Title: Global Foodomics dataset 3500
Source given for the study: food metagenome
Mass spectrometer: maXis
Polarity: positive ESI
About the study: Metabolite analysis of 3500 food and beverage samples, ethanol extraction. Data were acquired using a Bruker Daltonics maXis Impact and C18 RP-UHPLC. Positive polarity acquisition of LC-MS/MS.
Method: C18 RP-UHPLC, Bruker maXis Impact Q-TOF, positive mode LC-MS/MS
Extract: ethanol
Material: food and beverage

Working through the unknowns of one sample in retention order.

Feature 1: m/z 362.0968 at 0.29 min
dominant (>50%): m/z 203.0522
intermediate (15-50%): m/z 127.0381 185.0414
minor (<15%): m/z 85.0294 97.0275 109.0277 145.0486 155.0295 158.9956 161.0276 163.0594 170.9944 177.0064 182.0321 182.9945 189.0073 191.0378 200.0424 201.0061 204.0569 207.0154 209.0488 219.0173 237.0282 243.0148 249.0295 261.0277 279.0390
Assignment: Best ion formula, uncertain: C14H17N3NaO7+. Another ion of the same compound would help confirm this.
Fragment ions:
  97.0275 C5H5O2+
  127.0381 C6H7O3+
  145.0486 C6H9O4+
  155.0295 C2H7N2O6+
  185.0414 C6H10NaO5+
  200.0424 C8H7N3NaO2+
  203.0522 C6H12NaO6+

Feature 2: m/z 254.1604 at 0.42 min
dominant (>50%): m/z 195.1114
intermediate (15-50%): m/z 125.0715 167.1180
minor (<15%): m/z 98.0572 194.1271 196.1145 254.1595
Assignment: Tentatively Verpacamide A, NC(N)=NCCCC1NC(=O)C2CCCN2C1=O or a related isomer (C11H19N5O2, [M+H]+).
Chance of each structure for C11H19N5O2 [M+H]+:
  Verpacamide A, NC(N)=NCCCC1NC(=O)C2CCCN2C1=O (59%)
  none of these (41%)
Fragment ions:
  125.0715 C6H9N2O+
  167.1180 C9H15N2O+ loss of C2H5N3O
  254.1595 C11H20N5O2+ precursor

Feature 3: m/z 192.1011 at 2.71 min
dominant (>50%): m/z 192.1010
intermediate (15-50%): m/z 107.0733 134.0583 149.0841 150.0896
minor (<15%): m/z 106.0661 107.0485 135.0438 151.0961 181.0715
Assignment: Best ion formula, uncertain: C11H14NO2+. This scan alone may not settle the call.

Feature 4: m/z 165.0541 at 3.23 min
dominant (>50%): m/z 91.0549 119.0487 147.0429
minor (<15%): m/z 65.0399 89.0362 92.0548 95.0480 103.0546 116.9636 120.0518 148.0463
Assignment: Best ion formula, uncertain: C9H9O3+. This scan alone may not settle the call.
Fragment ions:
  91.0549 C7H7+ loss of C2H2O3
  95.0480 C6H7O+ loss of C3H2O2
  103.0546 C8H7+ loss of CH2O3
  119.0487 C8H7O+ loss of CH2O2
  147.0429 C9H7O2+ loss of H2O

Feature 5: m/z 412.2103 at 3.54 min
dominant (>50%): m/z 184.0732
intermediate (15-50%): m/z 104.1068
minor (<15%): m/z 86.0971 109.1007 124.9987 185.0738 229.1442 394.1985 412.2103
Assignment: A weak lead: LPC 9:1;O, C17H34NO8P, [M+H]+.
Fragment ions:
  86.0971 C5H12N+
  104.1068 C5H14NO+
  124.9987 C2H6O4P+
  184.0732 C5H15NO4P+
  412.2103 C17H35NO8P+ precursor

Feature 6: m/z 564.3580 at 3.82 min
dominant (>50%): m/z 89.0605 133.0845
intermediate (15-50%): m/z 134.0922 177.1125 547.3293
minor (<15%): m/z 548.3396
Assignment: Best ion formula, uncertain: C24H54NO13+. This scan alone may not settle the call.
Fragment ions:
  89.0605 C4H9O2+
  177.1125 C8H17O4+
  547.3293 C24H51O13+ loss of NH3

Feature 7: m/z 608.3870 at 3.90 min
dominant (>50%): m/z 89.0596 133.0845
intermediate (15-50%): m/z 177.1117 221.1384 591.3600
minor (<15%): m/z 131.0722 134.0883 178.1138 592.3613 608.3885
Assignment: The ion is C26H58NO14+.
Fragment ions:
  89.0596 C4H9O2+
  177.1117 C8H17O4+
  221.1384 C10H21O5+
  591.3600 C26H55O14+ loss of NH3
  608.3885 C26H58NO14+ precursor

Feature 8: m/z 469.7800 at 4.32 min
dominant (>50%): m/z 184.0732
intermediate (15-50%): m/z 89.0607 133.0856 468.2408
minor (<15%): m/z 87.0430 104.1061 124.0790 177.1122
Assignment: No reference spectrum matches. No confident formula. Low-mass fragments fit 133.0856 C6H13O3+, 104.1061 C5H14NO+. Possible markers: 133.0856 (polyethylene glycol unit).

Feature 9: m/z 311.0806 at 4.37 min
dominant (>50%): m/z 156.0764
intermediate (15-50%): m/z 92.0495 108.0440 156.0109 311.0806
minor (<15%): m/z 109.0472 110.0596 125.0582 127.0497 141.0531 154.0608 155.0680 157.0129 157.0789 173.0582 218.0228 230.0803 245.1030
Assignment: Likely Sulfadimethoxine, COc1cc(NS(=O)(=O)c2ccc(N)cc2)nc(OC)n1 (C12H14N4O4S, [M+H]+).
Chance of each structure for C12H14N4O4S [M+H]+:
  Sulfadimethoxine, COc1cc(NS(=O)(=O)c2ccc(N)cc2)nc(OC)n1 (79%)
  sulphamoprine, COc1cc(OC)nc(NS(=O)(=O)c2ccc(N)cc2)n1 (9%)
  Sulfadoxine, COc1ncnc(NS(=O)(=O)c2ccc(N)cc2)c1OC (5%)
  none of these (7%)
Fragment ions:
  92.0495 C6H6N+ (piece *c1ccc(N)cc1)
  108.0440 C6H6NO+
  154.0608 C6H8N3O2+ (piece *Nc1cc(OC)nc(OC)n1)
  156.0109 C6H6NO2S+ (piece *S(=O)(=O)c1ccc(N)cc1)
  156.0764 C6H10N3O2+ (piece *Nc1cc(OC)nc(OC)n1)
  218.0228 C6H8N3O4S+ (piece *S(=O)(=O)Nc1cc(OC)nc(OC)n1)
  245.1030 C12H13N4O2+ loss of H2O2S
  311.0806 C12H15N4O4S+ precursor

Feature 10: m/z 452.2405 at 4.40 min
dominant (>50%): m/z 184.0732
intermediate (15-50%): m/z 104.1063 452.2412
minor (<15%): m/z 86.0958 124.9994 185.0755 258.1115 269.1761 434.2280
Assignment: A weak lead: LPC 12:2;O, C20H38NO8P, [M+H]+.
Fragment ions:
  86.0958 C5H12N+
  104.1063 C5H14NO+
  124.9994 C2H6O4P+
  184.0732 C5H15NO4P+
  452.2412 C20H39NO8P+ precursor

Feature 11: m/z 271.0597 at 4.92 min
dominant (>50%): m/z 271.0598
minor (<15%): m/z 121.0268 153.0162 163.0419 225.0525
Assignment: The ion is C15H11O5+.

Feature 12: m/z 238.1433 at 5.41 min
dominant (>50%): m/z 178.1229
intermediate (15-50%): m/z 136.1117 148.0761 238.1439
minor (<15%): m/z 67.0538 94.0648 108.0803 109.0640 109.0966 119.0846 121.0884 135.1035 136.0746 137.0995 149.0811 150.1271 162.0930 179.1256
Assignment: C13H20NO3+; most likely C13H19NO3 as [M+H]+. No structure assigned.
Fragment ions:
  109.0640 C7H9O+
  119.0846 C9H11+
  136.1117 C9H14N+
  148.0761 C9H10NO+ loss of C4H10O2
  150.1271 C10H16N+ loss of C3H4O3
  178.1229 C11H16NO+ loss of C2H4O2
  238.1439 C13H20NO3+ precursor

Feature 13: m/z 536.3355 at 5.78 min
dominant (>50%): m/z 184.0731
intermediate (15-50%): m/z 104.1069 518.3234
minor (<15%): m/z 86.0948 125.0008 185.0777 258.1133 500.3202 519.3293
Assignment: C26H51NO8P+; most likely C26H50NO8P as [M+H]+. No structure assigned.
Fragment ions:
  104.1069 C5H14NO+
  184.0731 C5H15NO4P+
  518.3234 C26H49NO7P+ loss of H2O

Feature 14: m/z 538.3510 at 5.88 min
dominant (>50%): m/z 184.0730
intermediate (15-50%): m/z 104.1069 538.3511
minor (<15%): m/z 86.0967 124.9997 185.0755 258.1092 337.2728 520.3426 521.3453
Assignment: Likely the lipid LPC 18:1;O (C26H52NO8P, [M+H]+).
Fragment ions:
  104.1069 C5H14NO+
  184.0730 C5H15NO4P+
  538.3511 C26H53NO8P+ precursor

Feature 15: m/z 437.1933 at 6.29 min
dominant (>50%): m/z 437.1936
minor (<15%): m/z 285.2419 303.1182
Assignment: Best ion formula, uncertain: C24H30NaO6+. This scan alone may not settle the call.

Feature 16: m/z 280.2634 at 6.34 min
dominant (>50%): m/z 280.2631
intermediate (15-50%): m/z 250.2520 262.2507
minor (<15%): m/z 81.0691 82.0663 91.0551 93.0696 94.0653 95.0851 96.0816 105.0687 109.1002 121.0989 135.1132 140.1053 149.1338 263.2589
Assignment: Best ion formula, uncertain: C18H34NO+. This scan alone may not settle the call.
Fragment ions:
  81.0691 C6H9+
  93.0696 C7H9+
  94.0653 C6H8N+
  95.0851 C7H11+
  105.0687 C8H9+
  109.1002 C8H13+
  250.2520 C17H32N+ loss of CH2O
  280.2631 C18H34NO+ precursor

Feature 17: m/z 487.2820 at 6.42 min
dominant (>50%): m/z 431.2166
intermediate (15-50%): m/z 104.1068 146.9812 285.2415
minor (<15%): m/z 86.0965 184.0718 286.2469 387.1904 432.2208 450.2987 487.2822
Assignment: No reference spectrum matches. No confident formula. Losses from the precursor: C4H8 to 431.2166. Low-mass fragments fit 104.1068 C5H14NO+. Possible markers: 104.1068 (choline).

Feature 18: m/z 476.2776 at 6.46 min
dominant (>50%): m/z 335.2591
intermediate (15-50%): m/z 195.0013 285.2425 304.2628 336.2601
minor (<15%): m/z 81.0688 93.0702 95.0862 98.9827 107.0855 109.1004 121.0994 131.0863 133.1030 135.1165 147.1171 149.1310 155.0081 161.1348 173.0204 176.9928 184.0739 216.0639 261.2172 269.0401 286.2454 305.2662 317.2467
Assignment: The ion is C23H43NO7P+. This scan alone may not settle the call.
Fragment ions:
  95.0862 C7H11+
  109.1004 C8H13+
  173.0204 C3H10O6P+
  285.2425 C17H33O3+
  304.2628 C20H34NO+

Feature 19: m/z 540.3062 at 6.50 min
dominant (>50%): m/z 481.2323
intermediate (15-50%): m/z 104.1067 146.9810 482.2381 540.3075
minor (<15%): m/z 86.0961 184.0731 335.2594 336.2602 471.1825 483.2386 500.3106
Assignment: C26H48NNaO7P+; most likely C26H48NO7P as [M+Na]+. No structure assigned.
Fragment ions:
  104.1067 C5H14NO+
  146.9810 C2H5NaO4P+
  481.2323 C23H39NaO7P+ loss of C3H9N
  540.3075 C26H48NNaO7P+ precursor
